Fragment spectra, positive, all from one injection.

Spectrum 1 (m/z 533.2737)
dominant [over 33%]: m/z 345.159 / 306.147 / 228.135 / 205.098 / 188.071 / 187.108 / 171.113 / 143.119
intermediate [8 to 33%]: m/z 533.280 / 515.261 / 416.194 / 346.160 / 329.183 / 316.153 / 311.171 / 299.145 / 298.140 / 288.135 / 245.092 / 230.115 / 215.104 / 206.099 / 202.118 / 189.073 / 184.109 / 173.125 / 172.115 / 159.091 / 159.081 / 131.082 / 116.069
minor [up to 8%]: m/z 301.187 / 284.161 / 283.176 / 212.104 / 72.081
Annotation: [M+H]+ of C25H36N6O7; probably CC(NC(=O)C(N)C(C)C)C(=O)NCC(=O)NC(C(=O)NC(Cc1c[nH]c2ccccc12)C(=O)O)C(C)O or a near isomer. Likely class: Polypeptides. Retention 2.9 min.
Ranked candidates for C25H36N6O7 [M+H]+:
  CC(NC(=O)C(N)C(C)C)C(=O)NCC(=O)NC(C(=O)NC(Cc1c[nH]c2ccccc12)C(=O)O)C(C)O 0.71
  something else 0.29
Peaks:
  72.081: C4H10N+
  131.082: C5H11N2O2+
  143.119: C7H15N2O+
  159.081: C11H11O+
  159.091: C10H11N2+
  171.113: C8H15N2O2+
  184.109: C8H14N3O2+
  187.108: C8H15N2O3+
  188.071: C11H10NO2+
  202.118: C8H16N3O3+
  205.098: C11H13N2O2+
  212.104: C9H14N3O3+
  228.135: C10H18N3O3+
  230.115: C9H16N3O4+
  284.161: C13H22N3O4+
  288.135: C15H18N3O3+
  416.194: C20H26N5O5+ (loss of C5H11NO2)
  515.261: C25H35N6O6+ (loss of H2O)
  533.280: C25H37N6O7+ precursor

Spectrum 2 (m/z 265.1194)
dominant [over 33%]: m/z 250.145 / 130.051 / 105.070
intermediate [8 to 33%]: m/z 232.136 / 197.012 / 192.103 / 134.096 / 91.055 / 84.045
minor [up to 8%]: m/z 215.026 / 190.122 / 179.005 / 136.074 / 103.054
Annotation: Likely formula C13H16N2O4 ([M+H]+, ion C13H17N2O4+). Likely class: Carboxylic acids and derivatives. Retention 1.9 min.
Peaks:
  84.045: C4H6NO+ (loss of C9H11NO3)
  91.055: C7H7+ (loss of C6H10N2O4)
  103.054: C8H7+ (loss of C5H10N2O4)
  105.070: C8H9+ (loss of C5H8N2O4)
  130.051: C5H8NO3+ (loss of C8H9NO)
  134.096: C9H12N+ (loss of C4H5NO4)
  190.122: C12H16NO+ (loss of CHNO3)
  192.103: C11H14NO2+ (loss of C2H3NO2)

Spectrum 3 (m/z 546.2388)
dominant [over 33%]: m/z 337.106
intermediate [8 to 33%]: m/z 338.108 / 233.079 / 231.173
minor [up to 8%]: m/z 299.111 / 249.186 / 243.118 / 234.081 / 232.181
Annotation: Tentative formulas, best first: C28H36NO10+ (96% of fragment height). Retention 4.0 min.

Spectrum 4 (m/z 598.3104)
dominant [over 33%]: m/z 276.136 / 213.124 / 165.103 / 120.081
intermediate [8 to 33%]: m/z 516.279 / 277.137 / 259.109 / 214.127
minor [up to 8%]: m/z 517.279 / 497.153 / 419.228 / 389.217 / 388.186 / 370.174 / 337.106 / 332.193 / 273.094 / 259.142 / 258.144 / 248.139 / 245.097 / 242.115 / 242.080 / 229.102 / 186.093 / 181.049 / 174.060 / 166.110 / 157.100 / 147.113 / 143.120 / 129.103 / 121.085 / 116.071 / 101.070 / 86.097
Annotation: Small ions: 116.071 C5H10NO2+, 86.097 C5H12N+. Retention 3.5 min.

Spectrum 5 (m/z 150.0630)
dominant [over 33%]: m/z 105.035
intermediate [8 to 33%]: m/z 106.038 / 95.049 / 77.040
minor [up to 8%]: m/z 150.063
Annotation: Composition C9H9O2+; not identified further. The selected precursor is its M+1 isotope peak. Retention 0.6 min.

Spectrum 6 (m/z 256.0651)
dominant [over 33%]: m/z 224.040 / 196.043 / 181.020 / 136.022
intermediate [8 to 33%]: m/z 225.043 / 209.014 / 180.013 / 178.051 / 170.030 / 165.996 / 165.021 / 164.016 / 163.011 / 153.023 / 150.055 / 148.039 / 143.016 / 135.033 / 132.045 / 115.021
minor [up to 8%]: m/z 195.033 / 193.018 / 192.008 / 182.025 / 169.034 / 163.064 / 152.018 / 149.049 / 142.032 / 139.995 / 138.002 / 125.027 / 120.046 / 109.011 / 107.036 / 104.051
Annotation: Tentative formulas, best first: C11H14NO4S+ (97% of fragment height). Top candidate: [M+H]+ of C11H13NO4S. If C11H14NO4S+: fragments: 224.040 C10H10NO3S+, 196.043 C9H10NO2S+, 180.013 C8H6NO2S+, 178.051 C9H8NO3+, 170.030 C7H8NO2S+, 169.034 C8H9O2S+, 165.996 C7H4NO2S+, 165.021 C5H9O4S+, 164.016 C8H6NOS+, 153.023 C4H9O4S+, 152.018 C7H6NOS+, 150.055 C8H8NO2+, 148.039 C8H6NO2+, 143.016 C6H7O2S+, 142.032 C6H8NOS+, 138.002 C6H4NOS+, 136.022 C7H6NS+, 132.045 C8H6NO+, 120.046 C7H6NO+, 115.021 C5H7OS+, 109.011 C6H5S+, 107.036 C3H7O4+, 104.051 C7H6N+. Neutral losses: CH4O to 224.040, C2H4O2 to 196.043. Retention 3.8 min.

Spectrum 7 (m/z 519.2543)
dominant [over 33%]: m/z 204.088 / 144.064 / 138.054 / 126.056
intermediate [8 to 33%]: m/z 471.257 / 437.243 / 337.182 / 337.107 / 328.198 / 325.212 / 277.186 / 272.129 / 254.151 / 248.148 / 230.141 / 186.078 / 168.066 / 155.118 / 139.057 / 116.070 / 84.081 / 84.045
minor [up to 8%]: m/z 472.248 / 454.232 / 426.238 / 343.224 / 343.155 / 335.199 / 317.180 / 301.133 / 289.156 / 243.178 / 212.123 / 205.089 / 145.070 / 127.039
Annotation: Small ions: 116.070 C5H10NO2+, 84.081 C5H10N+. Retention 0.8 min.

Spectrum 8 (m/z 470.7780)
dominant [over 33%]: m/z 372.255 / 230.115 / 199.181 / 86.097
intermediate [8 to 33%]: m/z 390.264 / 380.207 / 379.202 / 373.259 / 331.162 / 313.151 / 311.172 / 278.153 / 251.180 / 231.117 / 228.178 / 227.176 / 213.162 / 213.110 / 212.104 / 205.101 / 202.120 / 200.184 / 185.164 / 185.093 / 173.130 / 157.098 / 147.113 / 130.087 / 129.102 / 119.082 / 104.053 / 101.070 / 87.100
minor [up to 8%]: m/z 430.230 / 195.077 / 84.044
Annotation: Small ions: 101.070 C4H9N2O+, 86.097 C5H12N+. Retention 2.9 min.

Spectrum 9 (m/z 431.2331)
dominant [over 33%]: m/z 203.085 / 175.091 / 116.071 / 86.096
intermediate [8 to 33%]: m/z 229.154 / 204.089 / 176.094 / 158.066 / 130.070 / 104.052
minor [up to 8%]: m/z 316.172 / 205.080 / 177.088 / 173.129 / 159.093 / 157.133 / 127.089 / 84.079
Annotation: Tentatively CSCCC(NC(=O)C1CCCN1C(=O)C(CC(C)C)NC(=O)C(C)N)C(=O)O or a related isomer (C19H34N4O5S, [M+H]+). Likely class: Polypeptides. This scan alone may not settle the call. Retention 3.1 min.
Ranked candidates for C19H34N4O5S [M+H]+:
  CCC(C)C(NC(=O)C(C)N)C(=O)N1CCCC1C(=O)NC(CCSC)C(=O)O 0.24
  CSCCC(NC(=O)C1CCCN1C(=O)C(CC(C)C)NC(=O)C(C)N)C(=O)O 0.15
  something else 0.61
Peaks:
  86.096: C5H12N+
  104.052: C4H10NS+
  116.071: C5H10NO2+
  130.070: C6H12NS+
  157.133: C8H17N2O+
  158.066: C7H12NOS+
  159.093: C10H11N2+
  173.129: C8H17N2O2+
  175.091: C7H15N2OS+
  177.088: C6H13N2O4+
  205.080: C11H13N2S+
  229.154: C11H21N2O3+
  316.172: C14H26N3O3S+ (loss of C5H9NO2)

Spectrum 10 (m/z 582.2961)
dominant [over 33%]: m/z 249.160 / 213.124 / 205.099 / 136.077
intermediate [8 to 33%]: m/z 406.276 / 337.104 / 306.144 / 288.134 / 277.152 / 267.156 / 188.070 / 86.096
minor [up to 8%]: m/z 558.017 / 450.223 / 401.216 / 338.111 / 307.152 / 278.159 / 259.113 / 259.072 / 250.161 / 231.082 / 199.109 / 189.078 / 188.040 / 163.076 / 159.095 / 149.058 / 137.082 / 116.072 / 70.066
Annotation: Likely formula C30H39N5O7 ([M+H]+, ion C30H40N5O7+). Likely class: Polypeptides. This scan alone may not settle the call. Retention 3.7 min.
Ranked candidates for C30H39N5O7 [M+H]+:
  CCC(C)C(NC(=O)C(N)Cc1ccc(O)cc1)C(=O)NC(C(=O)NC(Cc1c[nH]c2ccccc12)C(=O)O)C(C)O (in silico) 0.07
  CC(C)CC(NC(=O)C(N)Cc1ccc(O)cc1)C(=O)NC(C(=O)NC(Cc1c[nH]c2ccccc12)C(=O)O)C(C)O (in silico) 0.05
  something else 0.88
Peaks:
  70.066: C4H8N+
  86.096: C5H12N+
  116.072: C5H10NO2+
  136.077: C8H10NO+
  149.058: C4H9N2O4+
  163.076: C10H11O2+
  188.070: C11H10NO2+
  199.109: C9H15N2O3+
  205.099: C11H13N2O2+
  213.124: C10H17N2O3+
  231.082: C17H11O+
  259.072: C13H11N2O4+
  259.113: C19H15O+
  267.156: C10H23N2O6+
  277.152: C10H21N4O5+
  337.104: C15H17N2O7+
  338.111: C13H16N5O6+

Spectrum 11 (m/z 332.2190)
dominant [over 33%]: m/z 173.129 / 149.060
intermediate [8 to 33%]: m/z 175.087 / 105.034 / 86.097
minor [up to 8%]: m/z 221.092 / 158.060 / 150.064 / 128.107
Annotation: Likely formula C15H29N3O5 ([M+H]+, ion C15H30N3O5+). This scan alone may not settle the call. Retention 3.1 min.
Ranked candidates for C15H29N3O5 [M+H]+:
  Ser-Leu-Leu, CC(C)CC(NC(=O)C(CC(C)C)NC(=O)C(N)CO)C(=O)O 0.14
  Ser-Ile-Leu, CCC(C)C(NC(=O)C(N)CO)C(=O)NC(CC(C)C)C(=O)O 0.04
  Ser-Leu-Ile, CCC(C)C(NC(=O)C(CC(C)C)NC(=O)C(N)CO)C(=O)O 0.04
  Ser-Ile-Ile, CCC(C)C(NC(=O)C(NC(=O)C(N)CO)C(C)CC)C(=O)O 0.03
  something else 0.75
Peaks:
  86.097: C5H12N+
  105.034: C7H5O+
  149.060: C9H9O2+ (loss of C6H21N3O3)
  158.060: C10H8NO+ (loss of C5H22N2O4)
  173.129: C8H17N2O2+ (loss of C7H13NO3)
  175.087: C10H11N2O+ (loss of C5H19NO4)

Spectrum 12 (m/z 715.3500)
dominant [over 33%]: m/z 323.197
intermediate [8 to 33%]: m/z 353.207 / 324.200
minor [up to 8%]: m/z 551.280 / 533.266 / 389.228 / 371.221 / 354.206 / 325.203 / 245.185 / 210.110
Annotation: Tentative formulas, best first: C37H51N2O12+ (100% of fragment height). Retention 2.2 min.

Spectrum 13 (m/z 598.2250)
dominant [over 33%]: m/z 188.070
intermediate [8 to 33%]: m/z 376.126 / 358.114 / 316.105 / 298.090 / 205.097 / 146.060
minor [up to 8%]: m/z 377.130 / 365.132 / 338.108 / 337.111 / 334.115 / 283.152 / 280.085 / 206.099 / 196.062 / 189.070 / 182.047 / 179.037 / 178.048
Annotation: Ion formula probably C28H33FN7O5S+. Retention 1.0 min.

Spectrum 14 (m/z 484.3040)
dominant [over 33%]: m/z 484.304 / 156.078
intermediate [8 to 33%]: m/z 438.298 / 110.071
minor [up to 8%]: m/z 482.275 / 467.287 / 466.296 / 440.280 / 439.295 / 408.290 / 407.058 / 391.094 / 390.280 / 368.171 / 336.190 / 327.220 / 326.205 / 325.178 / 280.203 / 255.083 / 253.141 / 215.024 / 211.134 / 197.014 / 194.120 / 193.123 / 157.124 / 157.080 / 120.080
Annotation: Ion formula probably C24H42N3O7+. Retention 3.9 min.
Peaks:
  110.071: C5H8N3+
  120.080: C8H10N+
  156.078: C6H10N3O2+
  157.124: C9H17O2+
  193.123: C12H17O2+
  194.120: C11H16NO2+
  211.134: C12H19O3+
  253.141: C9H21N2O6+
  255.083: C19H11O+
  280.203: C15H26N3O2+
  327.220: C18H31O5+ (loss of C6H11N3O2)
  368.171: C18H26NO7+ (loss of C6H16N2)
  390.280: C22H36N3O3+ (loss of C2H6O4)
  408.290: C22H38N3O4+ (loss of C2H4O3)
  438.298: C23H40N3O5+ (loss of CH2O2)
  440.280: C22H38N3O6+ (loss of C2H4O)
  466.296: C24H40N3O6+ (loss of H2O)
  484.304: C24H42N3O7+ precursor

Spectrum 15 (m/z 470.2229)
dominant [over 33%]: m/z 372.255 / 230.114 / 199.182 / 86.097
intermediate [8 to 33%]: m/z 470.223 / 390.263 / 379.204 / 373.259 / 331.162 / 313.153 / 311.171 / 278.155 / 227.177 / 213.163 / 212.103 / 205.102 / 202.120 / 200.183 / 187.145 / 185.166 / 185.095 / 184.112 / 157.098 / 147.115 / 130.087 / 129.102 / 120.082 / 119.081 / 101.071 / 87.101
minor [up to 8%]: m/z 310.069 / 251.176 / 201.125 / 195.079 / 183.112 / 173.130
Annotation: Small ions: 119.081 C4H11N2O2+, 101.071 C4H9N2O+, 86.097 C5H12N+. Retention 3.0 min.

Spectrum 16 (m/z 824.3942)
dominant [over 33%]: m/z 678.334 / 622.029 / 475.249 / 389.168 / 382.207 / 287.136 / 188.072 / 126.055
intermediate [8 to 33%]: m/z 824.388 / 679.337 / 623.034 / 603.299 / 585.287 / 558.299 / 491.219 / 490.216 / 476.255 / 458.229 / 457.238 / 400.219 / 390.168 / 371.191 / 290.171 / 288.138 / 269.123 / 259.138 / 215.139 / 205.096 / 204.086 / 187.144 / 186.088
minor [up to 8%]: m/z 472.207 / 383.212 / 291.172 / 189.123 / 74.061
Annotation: Neutral losses: C6H10O4 to 678.334. Small ions: 74.061 C3H8NO+. Retention 1.0 min.

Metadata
Species: Homo sapiens
Acquired on: maXis
Preparation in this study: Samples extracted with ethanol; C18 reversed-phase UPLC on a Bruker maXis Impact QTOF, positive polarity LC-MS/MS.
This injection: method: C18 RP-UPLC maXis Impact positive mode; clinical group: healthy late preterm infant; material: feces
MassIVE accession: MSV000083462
